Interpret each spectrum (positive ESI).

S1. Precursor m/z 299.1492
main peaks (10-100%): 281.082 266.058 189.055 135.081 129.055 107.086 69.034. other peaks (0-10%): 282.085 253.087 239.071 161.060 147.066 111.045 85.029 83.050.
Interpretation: Composition C15H23O6+; not identified further. This scan alone may not settle the call. RT 720 s.

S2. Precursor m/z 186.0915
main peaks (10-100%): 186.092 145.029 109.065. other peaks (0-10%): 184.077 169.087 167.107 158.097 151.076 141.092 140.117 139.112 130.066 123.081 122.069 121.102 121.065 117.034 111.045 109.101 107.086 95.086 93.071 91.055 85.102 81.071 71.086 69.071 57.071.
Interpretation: By mass alone: 130.066 C9H8N+, 109.065 C7H9O+, 81.071 C6H9+. Often a marker: 130.066 (indole methylene); isomers are possible. No confident formula. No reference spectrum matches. RT 720 s.

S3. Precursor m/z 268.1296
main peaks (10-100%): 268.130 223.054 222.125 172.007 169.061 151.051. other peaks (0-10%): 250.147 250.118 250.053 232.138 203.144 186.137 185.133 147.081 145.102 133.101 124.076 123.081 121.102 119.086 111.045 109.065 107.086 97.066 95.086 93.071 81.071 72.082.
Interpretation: Neutral losses: CH2O2 to 222.125. Likely formula C12H17N3O4 ([M+H]+, ion C12H18N3O4+). RT 716 s.

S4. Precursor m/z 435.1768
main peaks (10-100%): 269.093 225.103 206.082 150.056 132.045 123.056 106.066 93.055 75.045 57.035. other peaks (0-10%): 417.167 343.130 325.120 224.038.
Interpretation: Likely formula C21H26N2O8 ([M+H]+, ion C21H27N2O8+). Class: Benzene and substituted derivatives. RT 718 s.
Possible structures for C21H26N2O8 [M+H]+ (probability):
  O=C(Nc1ccc(Cc2ccc(NC(=O)OCC(O)CO)cc2)cc1)OCC(O)CO (in silico), p=0.20
  O=C(Nc1ccc(Cc2ccc(NC(=O)OC(CO)CO)cc2)cc1)OC(CO)CO, p=0.03
  something else, p=0.77

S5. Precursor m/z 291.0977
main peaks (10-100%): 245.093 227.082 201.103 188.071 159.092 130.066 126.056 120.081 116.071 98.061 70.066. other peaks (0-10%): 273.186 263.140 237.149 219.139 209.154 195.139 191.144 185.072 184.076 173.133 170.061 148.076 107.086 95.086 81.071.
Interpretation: Neutral losses: CH2O2 to 245.093, CH2O2 + H2O to 227.082. [M+H]+ of C14H14N2O5; probably Malonyltryptophan, O=C(O)CC(=O)NC(Cc1c[nH]c2ccccc12)C(=O)O or a near isomer. RT 718 s.
Possible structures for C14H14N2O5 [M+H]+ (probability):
  Malonyltryptophan, O=C(O)CC(=O)NC(Cc1c[nH]c2ccccc12)C(=O)O, p=0.14
  something else, p=0.86

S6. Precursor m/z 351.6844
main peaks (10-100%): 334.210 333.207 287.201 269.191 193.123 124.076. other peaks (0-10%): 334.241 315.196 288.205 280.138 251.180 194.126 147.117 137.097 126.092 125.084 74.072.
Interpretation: By mass alone: 147.117 C11H15+, 126.092 C7H12NO+, 74.072 C2H8N3+. No confident formula. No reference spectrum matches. RT 719 s.

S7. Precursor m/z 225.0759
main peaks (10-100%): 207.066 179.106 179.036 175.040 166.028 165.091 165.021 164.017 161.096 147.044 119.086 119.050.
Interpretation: Neutral losses: H2O to 207.066. Likely Sinapic acid, COc1cc(C=CC(=O)O)cc(OC)c1O (C11H12O5, [M+H]+). RT 717 s.
Possible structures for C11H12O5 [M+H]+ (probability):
  Sinapic acid, COc1cc(C=CC(=O)O)cc(OC)c1O, p=0.80
  something else, p=0.20

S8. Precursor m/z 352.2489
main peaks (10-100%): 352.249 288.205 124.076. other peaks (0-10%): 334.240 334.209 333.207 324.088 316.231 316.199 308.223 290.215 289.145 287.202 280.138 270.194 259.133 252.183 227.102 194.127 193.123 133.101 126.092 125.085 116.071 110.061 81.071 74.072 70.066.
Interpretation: Neutral losses: H2O to 334.240. By mass alone: 126.092 C7H12NO+, 110.061 C6H8NO+, 74.072 C2H8N3+. No confident formula. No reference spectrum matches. RT 717 s.

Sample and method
Species: Mus musculus
Mass spectrometer: Q-Exactive
Study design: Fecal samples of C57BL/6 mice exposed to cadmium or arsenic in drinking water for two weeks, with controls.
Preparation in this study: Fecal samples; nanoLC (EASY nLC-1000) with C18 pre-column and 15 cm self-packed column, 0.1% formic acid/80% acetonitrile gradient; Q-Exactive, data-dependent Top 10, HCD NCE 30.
Material: feces
Medium: drinking water
Strain: C57BL/6
Method: nanoLC Q-Exactive positive DDA
Time: 2 weeks exposure
Data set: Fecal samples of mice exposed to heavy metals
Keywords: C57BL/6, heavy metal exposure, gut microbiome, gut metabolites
